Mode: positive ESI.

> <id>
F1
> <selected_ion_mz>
280.1280
84.0810 = 5 "C5H10N+"
91.0526 = 10
103.0549 = 20 "C8H7+"
106.0622 = 6
111.0385 = 6
112.1177 = 5
118.0649 = 5 "C8H8N+"
120.0798 = 100 "C8H10N+"
121.0852 = 7
129.1052 = 5
130.0862 = 11 "C6H12NO2+"
142.0907 = 5
155.0709 = 5 "C8H11O3+"
157.0545 = 5
172.0730 = 15
175.0890 = 18
180.9973 = 5
182.0596 = 10 "C12H8NO+ (CH10N2O3 lost)"
188.1065 = 5 "C12H14NO+ (CH4N2O3 lost)"
192.1006 = 6 "C11H14NO2+ (C2H4N2O2 lost)"
200.0686 = 13
205.0750 = 5
ID: Tentatively asparaginyl-phenylalanine, NC(=O)CC(N)C(=O)NC(Cc1ccccc1)C(=O)O or a related isomer (C13H17N3O4, [M+H]+). This scan alone may not settle the call. Retention time: 47 s.
Ranked candidates for C13H17N3O4 [M+H]+: asparaginyl-phenylalanine, NC(=O)CC(N)C(=O)NC(Cc1ccccc1)C(=O)O: 0.25; other: 0.75

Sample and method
Organism: Mus musculus
Acquired on: impact
Study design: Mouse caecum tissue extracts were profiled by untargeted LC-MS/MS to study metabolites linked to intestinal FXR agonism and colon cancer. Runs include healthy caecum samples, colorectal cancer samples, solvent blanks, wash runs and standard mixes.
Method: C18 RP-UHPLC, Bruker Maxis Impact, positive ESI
Material: caecum tissue
Extract: methanol-water (1:1)
Health: healthy
Data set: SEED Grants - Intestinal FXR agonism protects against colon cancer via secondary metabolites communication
